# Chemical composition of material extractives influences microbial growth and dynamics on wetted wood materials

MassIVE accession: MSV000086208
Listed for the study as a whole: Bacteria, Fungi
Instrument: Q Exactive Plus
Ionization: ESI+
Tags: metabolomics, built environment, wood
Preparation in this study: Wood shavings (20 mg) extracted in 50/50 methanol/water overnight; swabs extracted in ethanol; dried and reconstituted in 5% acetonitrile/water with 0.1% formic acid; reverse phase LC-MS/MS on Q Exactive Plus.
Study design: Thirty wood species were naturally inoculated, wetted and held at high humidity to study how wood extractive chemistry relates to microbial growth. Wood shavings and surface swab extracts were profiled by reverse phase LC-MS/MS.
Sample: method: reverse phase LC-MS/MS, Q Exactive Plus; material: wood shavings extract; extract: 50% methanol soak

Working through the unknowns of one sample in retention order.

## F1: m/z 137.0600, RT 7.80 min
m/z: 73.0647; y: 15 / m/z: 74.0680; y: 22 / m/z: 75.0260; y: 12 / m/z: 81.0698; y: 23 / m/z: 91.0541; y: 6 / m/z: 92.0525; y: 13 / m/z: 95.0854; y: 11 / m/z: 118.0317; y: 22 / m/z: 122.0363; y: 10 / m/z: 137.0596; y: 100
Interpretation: Ion formula C8H9O2+; adduct and structure open.

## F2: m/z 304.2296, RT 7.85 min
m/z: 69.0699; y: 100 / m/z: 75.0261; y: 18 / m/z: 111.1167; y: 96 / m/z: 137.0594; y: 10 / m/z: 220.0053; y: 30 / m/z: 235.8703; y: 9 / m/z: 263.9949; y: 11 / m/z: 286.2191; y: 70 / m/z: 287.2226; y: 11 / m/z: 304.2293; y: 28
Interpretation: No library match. Candidate ion formulas, none certain: C16H34NO2S+ (53% of fragment height). Neutral losses: H2O to 286.2191. By mass alone: 111.1167 C8H15+, 69.0699 C5H9+.

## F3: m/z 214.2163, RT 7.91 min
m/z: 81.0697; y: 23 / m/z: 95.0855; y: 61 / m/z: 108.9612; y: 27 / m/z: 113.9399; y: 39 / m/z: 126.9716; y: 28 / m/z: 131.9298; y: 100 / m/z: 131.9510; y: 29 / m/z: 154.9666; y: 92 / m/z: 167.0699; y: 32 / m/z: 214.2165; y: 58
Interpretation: Best ion formula, uncertain: C13H28NO+. This spectrum alone may not be enough to confirm it. Some main peaks are unassigned, so the spectrum may be mixed.

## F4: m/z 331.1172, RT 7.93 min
m/z: 75.0259; y: 6 / m/z: 77.0229; y: 6; label: C2H5O3+ / m/z: 91.0541; y: 100; label: C7H7+ / m/z: 92.0574; y: 8 / m/z: 98.9841; y: 45 / m/z: 137.0595; y: 17; label: C8H9O2+ / m/z: 149.0230; y: 60; label: C8H5O3+ / m/z: 149.0594; y: 38; label: C9H9O2+ / m/z: 150.0267; y: 6 / m/z: 179.0702; y: 5; label: C10H11O3+
Interpretation: C18H19O6+; most likely C18H18O6 as [M+H]+. No structure assigned.

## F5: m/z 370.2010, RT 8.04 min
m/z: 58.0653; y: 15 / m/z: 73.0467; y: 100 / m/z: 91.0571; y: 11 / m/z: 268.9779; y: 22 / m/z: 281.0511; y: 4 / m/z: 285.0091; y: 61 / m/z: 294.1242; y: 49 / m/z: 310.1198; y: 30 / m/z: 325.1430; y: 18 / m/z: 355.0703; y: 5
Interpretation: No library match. No confident formula. Neutral losses: C2H7N to 325.1430. By mass alone: 58.0653 C3H8N+.

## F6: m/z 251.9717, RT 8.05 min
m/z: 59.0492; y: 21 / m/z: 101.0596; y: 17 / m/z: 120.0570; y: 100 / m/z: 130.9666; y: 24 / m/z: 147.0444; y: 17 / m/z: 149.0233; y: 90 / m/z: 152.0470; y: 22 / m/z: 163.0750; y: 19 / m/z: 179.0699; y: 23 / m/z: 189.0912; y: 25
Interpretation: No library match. No confident formula.

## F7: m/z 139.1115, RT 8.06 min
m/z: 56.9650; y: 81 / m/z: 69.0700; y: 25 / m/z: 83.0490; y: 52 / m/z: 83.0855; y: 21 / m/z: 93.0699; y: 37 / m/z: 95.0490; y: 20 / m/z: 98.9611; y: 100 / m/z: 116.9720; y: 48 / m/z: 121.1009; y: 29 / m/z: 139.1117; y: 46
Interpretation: Ion formula C9H15O+; adduct and structure open.

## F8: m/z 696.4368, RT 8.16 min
m/z: 72.0150; y: 3 / m/z: 87.0440; y: 23; label: C4H7O2+ / m/z: 89.0595; y: 100; label: C4H9O2+ / m/z: 114.8701; y: 3 / m/z: 133.0856; y: 45; label: C6H13O3+ / m/z: 159.0920; y: 3 / m/z: 177.1125; y: 4 / m/z: 199.0921; y: 3 / m/z: 232.7397; y: 3 / m/z: 441.3406; y: 3
Interpretation: [M+NH4]+ of C30H62O16, probably HO-PEG15-OH, OCCOCCOCCOCCOCCOCCOCCOCCOCCOCCOCCOCCOCCOCCOCCO.
Chance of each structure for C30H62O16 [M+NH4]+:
HO-PEG15-OH, OCCOCCOCCOCCOCCOCCOCCOCCOCCOCCOCCOCCOCCOCCOCCO 88%
none of these 12%

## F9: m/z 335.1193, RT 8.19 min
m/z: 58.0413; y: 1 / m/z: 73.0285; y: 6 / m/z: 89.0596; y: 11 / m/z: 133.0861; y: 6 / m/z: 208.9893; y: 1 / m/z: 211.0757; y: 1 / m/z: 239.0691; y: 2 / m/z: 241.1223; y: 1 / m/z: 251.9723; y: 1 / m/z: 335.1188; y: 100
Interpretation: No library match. No confident formula. By mass alone: 133.0861 C6H13O3+, 89.0596 C4H9O2+, 73.0285 C3H5O2+. Commonly read as 133.0861 (polyethylene glycol unit), 89.0596 (polyethylene glycol unit), though other structures fit.

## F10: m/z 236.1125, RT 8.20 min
m/z: 55.0543; y: 21; label: C4H7+ / m/z: 57.0699; y: 25; label: C4H9+ / m/z: 81.0334; y: 21; label: C5H5O+ / m/z: 89.0596; y: 82; label: C4H9O2+ / m/z: 101.0599; y: 42; label: C5H9O2+ / m/z: 113.9635; y: 31 / m/z: 151.0389; y: 25; label: C8H7O3+ loss of CH11NO3 / m/z: 154.9668; y: 32 / m/z: 159.0649; y: 100; label: C7H11O4+ loss of C2H7NO2 / m/z: 189.0213; y: 23
Interpretation: Best ion formula, uncertain: C9H18NO6+.
Chance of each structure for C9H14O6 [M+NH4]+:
triacetin, CC(=O)OCC(COC(C)=O)OC(C)=O 13%
none of these 87%

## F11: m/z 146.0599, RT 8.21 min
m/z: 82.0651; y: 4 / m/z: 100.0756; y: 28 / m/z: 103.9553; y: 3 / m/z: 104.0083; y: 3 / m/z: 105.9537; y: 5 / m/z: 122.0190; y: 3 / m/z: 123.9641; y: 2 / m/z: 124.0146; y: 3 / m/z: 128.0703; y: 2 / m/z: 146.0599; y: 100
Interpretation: Best ion formula, uncertain: C9H8NO+.

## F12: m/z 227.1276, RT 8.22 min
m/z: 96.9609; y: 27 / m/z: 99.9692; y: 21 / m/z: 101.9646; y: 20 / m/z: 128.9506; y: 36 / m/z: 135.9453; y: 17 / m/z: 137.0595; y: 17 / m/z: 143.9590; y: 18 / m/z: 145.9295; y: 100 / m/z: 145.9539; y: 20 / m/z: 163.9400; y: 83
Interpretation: Likely inorganic or metal-containing ion.

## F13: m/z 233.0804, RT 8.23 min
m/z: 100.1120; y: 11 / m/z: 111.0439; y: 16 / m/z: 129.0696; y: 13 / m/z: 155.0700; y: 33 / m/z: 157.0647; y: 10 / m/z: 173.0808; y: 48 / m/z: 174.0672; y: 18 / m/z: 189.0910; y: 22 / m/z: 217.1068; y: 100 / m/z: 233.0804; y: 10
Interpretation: Best ion formula, uncertain: C13H13O4+.

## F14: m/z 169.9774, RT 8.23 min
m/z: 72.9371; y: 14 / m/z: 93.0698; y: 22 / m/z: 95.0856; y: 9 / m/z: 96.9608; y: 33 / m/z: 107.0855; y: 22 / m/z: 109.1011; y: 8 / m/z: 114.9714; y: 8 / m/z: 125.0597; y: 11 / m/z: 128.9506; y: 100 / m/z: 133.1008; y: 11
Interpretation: Likely iron adduct ion: FeC4H6N2O2+.

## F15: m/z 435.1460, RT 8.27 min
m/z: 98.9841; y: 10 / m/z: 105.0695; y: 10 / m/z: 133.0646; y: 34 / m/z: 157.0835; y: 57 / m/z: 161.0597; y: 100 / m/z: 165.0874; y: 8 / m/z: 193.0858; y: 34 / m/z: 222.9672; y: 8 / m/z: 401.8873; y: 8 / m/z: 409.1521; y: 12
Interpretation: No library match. Candidate ion formulas, none certain: C16H28NaO12+ (83% of fragment height); C20H28NaO7S+ (88% of fragment height). By mass alone: 105.0695 C8H9+.

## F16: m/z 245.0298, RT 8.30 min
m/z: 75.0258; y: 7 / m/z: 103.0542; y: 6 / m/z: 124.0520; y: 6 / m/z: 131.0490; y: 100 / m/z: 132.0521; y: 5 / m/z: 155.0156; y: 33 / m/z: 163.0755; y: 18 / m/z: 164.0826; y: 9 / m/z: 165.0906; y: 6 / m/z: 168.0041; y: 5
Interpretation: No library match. Candidate ion formulas, none certain: C10H13O3S2+ (78% of fragment height). The first would be C10H12O3S2 as [M+H]+. Assuming C10H13O3S2+: assigned ions: 165.0906 C10H13O2+, 163.0755 C10H11O2+, 155.0156 C7H7O2S+, 131.0490 C9H7O+, 103.0542 C8H7+, 75.0258 C3H7S+.

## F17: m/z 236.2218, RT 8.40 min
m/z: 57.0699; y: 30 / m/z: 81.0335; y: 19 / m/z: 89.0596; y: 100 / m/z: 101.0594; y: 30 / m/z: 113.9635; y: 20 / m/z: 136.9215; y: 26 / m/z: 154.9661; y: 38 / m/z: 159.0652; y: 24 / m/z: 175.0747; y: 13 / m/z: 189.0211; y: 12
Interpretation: Best ion formula, uncertain: C12H30NO3+.

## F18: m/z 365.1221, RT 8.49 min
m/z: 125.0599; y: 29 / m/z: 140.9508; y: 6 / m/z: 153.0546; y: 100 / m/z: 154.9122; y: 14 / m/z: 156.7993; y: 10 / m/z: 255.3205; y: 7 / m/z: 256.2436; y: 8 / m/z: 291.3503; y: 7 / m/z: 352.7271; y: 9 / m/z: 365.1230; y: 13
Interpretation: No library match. Candidate ion formulas, none certain: C18H21O8+ (36% of fragment height). By mass alone: 153.0546 C8H9O3+, 125.0599 C7H9O2+.

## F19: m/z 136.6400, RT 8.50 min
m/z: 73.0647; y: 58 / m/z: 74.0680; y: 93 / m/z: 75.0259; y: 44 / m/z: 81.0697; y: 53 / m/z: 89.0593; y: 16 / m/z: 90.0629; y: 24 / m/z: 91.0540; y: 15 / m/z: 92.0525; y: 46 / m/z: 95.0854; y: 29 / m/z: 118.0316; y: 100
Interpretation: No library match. No confident formula.

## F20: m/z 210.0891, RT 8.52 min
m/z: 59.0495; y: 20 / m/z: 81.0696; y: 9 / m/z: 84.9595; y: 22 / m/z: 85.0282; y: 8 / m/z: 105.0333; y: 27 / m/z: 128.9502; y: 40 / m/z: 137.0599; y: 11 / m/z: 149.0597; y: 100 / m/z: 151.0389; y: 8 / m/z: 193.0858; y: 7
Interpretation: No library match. No confident formula. By mass alone: 85.0282 C4H5O2+, 81.0696 C6H9+, 59.0495 C3H7O+.

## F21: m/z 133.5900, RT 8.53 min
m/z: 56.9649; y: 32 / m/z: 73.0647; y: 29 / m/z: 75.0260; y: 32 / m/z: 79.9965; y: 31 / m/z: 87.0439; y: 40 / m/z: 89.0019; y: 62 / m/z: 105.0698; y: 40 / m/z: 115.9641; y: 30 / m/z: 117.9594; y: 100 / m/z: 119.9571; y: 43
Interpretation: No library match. No confident formula.

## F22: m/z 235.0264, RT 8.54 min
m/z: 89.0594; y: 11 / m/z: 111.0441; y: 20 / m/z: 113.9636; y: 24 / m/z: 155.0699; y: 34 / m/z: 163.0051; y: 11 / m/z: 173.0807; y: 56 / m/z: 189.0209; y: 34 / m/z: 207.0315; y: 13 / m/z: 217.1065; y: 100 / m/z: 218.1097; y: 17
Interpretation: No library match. No confident formula. Neutral losses: CO to 207.0315, CH2O2 to 189.0209, SO3 to 155.0699. By mass alone: 111.0441 C6H7O2+, 89.0594 C4H9O2+.

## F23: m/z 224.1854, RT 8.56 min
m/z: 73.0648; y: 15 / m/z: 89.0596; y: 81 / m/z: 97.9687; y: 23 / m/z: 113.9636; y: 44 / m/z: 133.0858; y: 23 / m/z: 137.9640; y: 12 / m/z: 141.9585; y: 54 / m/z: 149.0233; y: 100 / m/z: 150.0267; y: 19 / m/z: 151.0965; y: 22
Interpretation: Best ion formula, uncertain: C10H26NO4+. Some main peaks are unassigned, so the spectrum may be mixed.

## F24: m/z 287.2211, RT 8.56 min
m/z: 69.0699; y: 100; label: C5H9+ / m/z: 75.0257; y: 8 / m/z: 75.0437; y: 6; label: C3H7O2+ / m/z: 98.9839; y: 7 / m/z: 111.1167; y: 74; label: C8H15+ / m/z: 119.0851; y: 19; label: C9H11+ / m/z: 135.0804; y: 6; label: C9H11O+ / m/z: 163.0743; y: 7 / m/z: 192.7974; y: 6 / m/z: 216.0553; y: 6
Interpretation: [M+H]+ of C16H30O4; probably 2,2,4-Trimethyl-1,3-pentadienol diisobutyrate, CC(C)C(=O)OCC(C)(C)C(OC(=O)C(C)C)C(C)C or a near isomer. Likely class: Carboxylic acids and derivatives.
Chance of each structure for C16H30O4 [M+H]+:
2,2,4-Trimethyl-1,3-pentadienol diisobutyrate, CC(C)C(=O)OCC(C)(C)C(OC(=O)C(C)C)C(C)C 47%
none of these 53%

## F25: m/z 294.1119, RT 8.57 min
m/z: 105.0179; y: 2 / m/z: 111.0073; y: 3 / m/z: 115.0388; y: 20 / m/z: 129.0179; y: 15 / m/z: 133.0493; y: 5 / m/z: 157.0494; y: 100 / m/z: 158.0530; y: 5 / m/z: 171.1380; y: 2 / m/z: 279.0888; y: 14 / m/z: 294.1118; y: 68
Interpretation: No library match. Candidate ion formulas, none certain: C10H20N3O5S+ (89% of fragment height). By mass alone: 115.0388 C5H7O3+.

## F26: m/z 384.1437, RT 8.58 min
m/z: 59.0492; y: 1; label: C3H7O+ / m/z: 65.9060; y: 1 / m/z: 228.2166; y: 2 / m/z: 243.7635; y: 2 / m/z: 323.1152; y: 3; label: C19H17NO4+• / m/z: 368.1118; y: 23; label: C20H18NO6+ loss of CH4 / m/z: 369.1192; y: 22; label: C20H19NO6+• / m/z: 370.1208; y: 2 / m/z: 384.1432; y: 100; label: C21H22NO6+ precursor
Interpretation: Best ion formula, uncertain: C21H22NO6+.

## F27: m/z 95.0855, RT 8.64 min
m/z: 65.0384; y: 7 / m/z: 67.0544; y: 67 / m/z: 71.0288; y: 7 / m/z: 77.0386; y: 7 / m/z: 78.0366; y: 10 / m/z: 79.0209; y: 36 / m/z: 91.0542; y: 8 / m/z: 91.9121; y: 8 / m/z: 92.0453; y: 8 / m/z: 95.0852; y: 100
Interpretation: Best ion formula, uncertain: C7H11+.

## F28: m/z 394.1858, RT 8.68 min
m/z: 119.0491; y: 38; label: C8H7O+ / m/z: 131.0491; y: 35; label: C9H7O+ / m/z: 137.0597; y: 100; label: C8H9O2+ / m/z: 147.0440; y: 25; label: C9H7O2+ / m/z: 151.0753; y: 34; label: C9H11O2+ / m/z: 161.0598; y: 27; label: C10H9O2+ / m/z: 162.0676; y: 14; label: C10H10O2+• / m/z: 175.0752; y: 22; label: C11H11O2+ / m/z: 187.0753; y: 15; label: C12H11O2+ / m/z: 205.0856; y: 20; label: C12H13O3+
Interpretation: [M+NH4]+ of C20H24O7; a weak lead is COc1cc(C(O)C(CO)Oc2ccc(C=CCO)cc2OC)ccc1O or something close to it.
Chance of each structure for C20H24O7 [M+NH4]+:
COc1cc(C(O)C(CO)Oc2ccc(C=CCO)cc2OC)ccc1O 40%
COc1cc(C(O)CC(O)Oc2ccc(C=CCO)cc2OC)ccc1O 5%
none of these 55%

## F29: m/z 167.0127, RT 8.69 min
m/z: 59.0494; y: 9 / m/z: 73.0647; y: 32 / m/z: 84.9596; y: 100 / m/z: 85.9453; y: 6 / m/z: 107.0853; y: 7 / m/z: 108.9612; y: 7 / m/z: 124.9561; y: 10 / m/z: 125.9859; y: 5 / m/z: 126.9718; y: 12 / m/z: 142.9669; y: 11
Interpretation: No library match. No confident formula. By mass alone: 59.0494 C3H7O+.

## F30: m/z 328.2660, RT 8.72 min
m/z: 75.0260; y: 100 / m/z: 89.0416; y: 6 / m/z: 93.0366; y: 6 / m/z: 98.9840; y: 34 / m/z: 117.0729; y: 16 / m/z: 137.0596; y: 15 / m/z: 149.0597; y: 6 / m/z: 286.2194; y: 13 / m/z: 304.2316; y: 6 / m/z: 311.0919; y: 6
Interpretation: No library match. No confident formula. Neutral losses: C3H6 to 286.2194.

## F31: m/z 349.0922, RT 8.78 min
m/z: 75.0259; y: 15 / m/z: 77.0227; y: 20; label: C2H5O3+ / m/z: 151.0387; y: 15; label: C8H7O3+ / m/z: 183.0441; y: 28; label: C12H7O2+ / m/z: 215.0700; y: 100; label: C13H11O3+ / m/z: 227.0709; y: 14; label: C14H11O3+ / m/z: 259.0966; y: 22; label: C15H15O4+ loss of C2H2O4 / m/z: 273.0751; y: 28; label: C15H13O5+ loss of C2H4O3 / m/z: 287.0907; y: 22; label: C16H15O5+ loss of CH2O3 / m/z: 288.2200; y: 14
Interpretation: C17H17O8+; most likely C17H16O8 as [M+H]+. No structure assigned.

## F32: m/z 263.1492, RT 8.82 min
m/z: 55.0544; y: 20; label: C4H7+ / m/z: 67.0541; y: 25; label: C5H7+ / m/z: 97.1012; y: 63; label: C7H13+ / m/z: 107.0854; y: 27; label: C8H11+ / m/z: 109.1015; y: 33; label: C8H13+ / m/z: 125.0960; y: 93; label: C8H13O+ / m/z: 171.1015; y: 62; label: C9H15O3+ loss of C3H8O3 / m/z: 227.1277; y: 100; label: C12H19O4+ loss of 2 H2O / m/z: 229.1439; y: 29 / m/z: 245.1378; y: 41; label: C12H21O5+ loss of H2O
Interpretation: Likely the lipid MG 9:1;O2 (C12H22O6, [M+H]+).

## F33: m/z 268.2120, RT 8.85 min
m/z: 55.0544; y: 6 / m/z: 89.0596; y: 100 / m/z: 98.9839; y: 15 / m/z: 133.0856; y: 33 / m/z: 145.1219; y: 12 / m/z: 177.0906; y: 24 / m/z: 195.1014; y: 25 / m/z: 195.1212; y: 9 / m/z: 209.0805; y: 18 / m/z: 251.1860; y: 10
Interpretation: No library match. No confident formula. By mass alone: 55.0544 C4H7+.

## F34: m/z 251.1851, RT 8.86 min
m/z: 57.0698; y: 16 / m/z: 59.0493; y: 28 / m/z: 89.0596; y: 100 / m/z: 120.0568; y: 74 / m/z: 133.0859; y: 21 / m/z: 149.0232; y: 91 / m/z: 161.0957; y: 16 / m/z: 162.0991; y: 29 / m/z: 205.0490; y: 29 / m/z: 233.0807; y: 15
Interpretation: Best ion formula, uncertain: C12H27O5+.
